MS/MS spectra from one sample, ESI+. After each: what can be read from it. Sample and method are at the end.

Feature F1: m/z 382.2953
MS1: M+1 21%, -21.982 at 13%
382.296|100% <precursor>;
343.136|79%;
85.029|79% <C4H5O2+>;
69.071|54% <C5H9+>;
363.142|42%;
60.082|23% <C3H10N+>;
109.102|22% <C8H13+>;
123.117|20% <C9H15+>;
359.029|18%;
119.050|16% <C8H7O+>;
153.128|7% <C10H17O+>;
81.071|7% <C6H9+>;
83.086|7% <C6H11+>;
139.112|6% <C9H15O+>;
97.102|6% <C7H13+>;
144.101|6%;
203.180|6% <C15H23+>;
255.159|6%;
111.044|5% <C6H7O2+>;
95.086|5% <C7H11+>;
241.144|5% <C13H21O4+>;
147.117|5% <C11H15+>;
171.065|5% <C8H11O4+>;
111.117|4% <C8H15+>;
91.058|4%;
165.128|4% <C11H17O+>;
267.159|3%;
210.090|3%;
55.055|3% <C4H7+>;
73.047|3%;
360.029|3%;
107.086|3%;
161.133|2%;
221.190|2%;
159.116|2%;
121.102|2%
Assignment: The ion is C22H40NO4+. Observed at 95 s.

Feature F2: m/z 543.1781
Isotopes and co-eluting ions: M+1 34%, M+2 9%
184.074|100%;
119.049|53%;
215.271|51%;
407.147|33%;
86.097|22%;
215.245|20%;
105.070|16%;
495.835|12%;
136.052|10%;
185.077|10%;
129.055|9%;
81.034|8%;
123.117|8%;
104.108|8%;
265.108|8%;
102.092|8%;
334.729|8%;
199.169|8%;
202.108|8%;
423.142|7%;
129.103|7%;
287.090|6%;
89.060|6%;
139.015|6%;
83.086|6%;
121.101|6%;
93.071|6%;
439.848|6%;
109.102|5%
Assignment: By mass alone: 129.103 C6H13N2O+, 123.117 C9H15+, 109.102 C8H13+, 105.070 C8H9+, 104.108 C5H14NO+, 102.092 C5H12NO+, 93.071 C7H9+, 89.060 C4H9O2+, 86.097 C5H12N+, 83.086 C6H11+, 81.034 C5H5O+. Observed at 105 s.

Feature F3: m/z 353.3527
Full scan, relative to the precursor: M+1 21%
353.354|100% <precursor>;
294.279|94% <C19H36NO+ (C3H9N lost)>;
147.081|15%;
72.081|12% <C4H10N+>;
60.081|4%;
111.081|3%;
252.232|3%;
95.086|2%;
109.102|2%;
83.086|2%;
81.070|2%;
135.117|2%;
336.299|2%;
335.258|2%;
69.071|2%;
175.016|2%;
121.101|1%;
149.133|1%;
282.279|1%;
57.071|1%;
86.097|1%;
231.077|1%;
67.055|1%;
99.081|1%;
97.102|1%;
123.117|1%;
107.086|1%;
85.066|1%;
93.071|1%;
223.207|1%;
317.250|1%
Assignment: Best ion formula, uncertain: C22H45N2O+. Observed at 120 s.

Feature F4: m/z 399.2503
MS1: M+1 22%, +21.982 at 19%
199.073|100% <C6H16O5P+>;
296.295|96%;
57.071|94% <C4H9+>;
101.097|65% <C6H13O+>;
83.086|41% <C6H11+>;
55.055|36% <C4H7+>;
215.115|25%;
159.117|25% <C12H15+>;
145.102|23% <C11H13+>;
143.010|23% <C2H8O5P+>;
109.102|22% <C8H13+>;
299.163|21% <C12H28O6P+>;
213.163|20%;
95.086|18% <C7H11+>;
215.091|17%;
173.133|15% <C13H17+>;
81.071|15% <C6H9+>;
253.195|15%;
147.117|14% <C11H15+>;
381.132|13%;
199.147|12%;
98.985|12% <H4O4P+>;
227.180|11%;
121.101|10% <C9H13+>;
119.086|9% <C9H11+>;
255.212|9%;
171.117|9% <C13H15+>;
241.195|9%;
161.133|9% <C12H17+>;
135.117|8% <C10H15+>;
107.086|8% <C8H11+>;
185.133|8% <C14H17+>;
105.070|8% <C8H9+>;
381.315|8%;
67.055|8% <C5H7+>;
201.164|8% <C15H21+>
Assignment: Likely Tri(butoxyethyl)phosphate, CCCCOCCOP(=O)(OCCOCCCC)OCCOCCCC (C18H39O7P, [M+H]+). Class: Organic phosphoric acids and derivatives. Observed at 124 s.
Possible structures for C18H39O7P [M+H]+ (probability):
0.75 Tri(butoxyethyl)phosphate, CCCCOCCOP(=O)(OCCOCCCC)OCCOCCCC
0.05 tris[2-(2-methylpropoxy)ethyl] phosphate, CC(C)COCCOP(=O)(OCCOCC(C)C)OCCOCC(C)C
0.20 something else

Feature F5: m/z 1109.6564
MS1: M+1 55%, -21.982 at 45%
184.074|100%;
104.108|8% <C5H14NO+>;
86.097|7% <C5H12N+>;
542.325|4%;
568.339|3%;
146.982|3%;
125.000|2%;
481.233|1%;
198.089|1%;
524.315|1%
Assignment: Probably LPC 20:4, C28H50NO7P, as [2M+Na]+. This ion alone may not settle the call. Observed at 125 s.

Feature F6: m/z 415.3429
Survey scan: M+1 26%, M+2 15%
415.344|100% <precursor>;
114.103|16% <C5H12N3+>;
72.081|13% <C4H10N+>;
356.295|13% <C24H38NO+ (CH5N3 lost)>;
398.317|7%;
355.310|4%;
67.055|2% <C5H7+>;
95.086|2% <C7H11+>;
81.071|2% <C6H9+>;
344.975|2%;
119.086|2% <C9H11+>;
145.101|2% <C11H13+>;
115.087|2% <C5H11N2O+>;
93.070|2% <C7H9+>;
131.085|2% <C10H11+>;
97.077|2% <C5H9N2+>;
73.047|2%;
121.101|2% <C9H13+>;
107.086|1% <C8H11+>;
109.102|1% <C8H13+>;
133.101|1% <C10H13+>;
147.117|1% <C11H15+>;
105.070|1% <C8H9+>;
173.133|1% <C13H17+>;
79.055|1% <C6H7+>;
201.164|1% <C15H21+>;
135.117|1% <C10H15+>;
70.066|1% <C4H8N+>;
373.321|1%;
159.117|1% <C12H15+>;
117.070|1% <C9H9+>;
296.293|1%;
91.058|1%;
161.133|1% <C12H17+>;
98.060|1% <C5H8NO+>;
149.133|1% <C11H17+>
Assignment: Likely formula C25H42N4O ([M+H]+, ion C25H43N4O+). Observed at 127 s.

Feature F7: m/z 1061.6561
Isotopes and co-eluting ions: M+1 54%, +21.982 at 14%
184.074|100%;
86.097|5% <C5H12N+>;
104.108|5% <C5H14NO+>;
568.342|4%;
494.326|3%;
125.000|1%
Assignment: Best ion formula, uncertain: C52H100N2NaO14P2+. This ion alone may not settle the call. Observed at 131 s.

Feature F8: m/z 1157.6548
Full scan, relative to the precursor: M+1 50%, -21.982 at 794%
531.249|100%;
146.982|70% <C2H5NaO4P+>;
590.322|46%;
407.256|35%;
86.097|26% <C5H12N+>;
385.273|19%;
104.107|14% <C5H14NO+>;
93.070|2%;
198.089|2%;
184.074|2%;
407.317|2%;
119.086|2%;
81.070|2%;
95.086|2%;
91.055|2%;
131.085|1%;
133.101|1%;
532.256|1%;
145.101|1%
Assignment: The ion is C60H100N2NaO14P2+. Class: Glycerophospholipids. Observed at 133 s.

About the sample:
Organism: Danio rerio
Instrument: Thermo Q Exactive HF-X Orbitrap
Study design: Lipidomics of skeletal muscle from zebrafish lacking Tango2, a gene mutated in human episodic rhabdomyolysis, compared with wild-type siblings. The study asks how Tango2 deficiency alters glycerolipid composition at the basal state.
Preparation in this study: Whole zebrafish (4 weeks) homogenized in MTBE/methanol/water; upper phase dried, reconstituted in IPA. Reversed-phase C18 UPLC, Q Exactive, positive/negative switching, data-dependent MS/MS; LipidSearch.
Sample metadata: method: reversed phase C18, positive/negative switching, lipidomics; time: 4 weeks; genotype: tango2 mutant; material: muscle
Study: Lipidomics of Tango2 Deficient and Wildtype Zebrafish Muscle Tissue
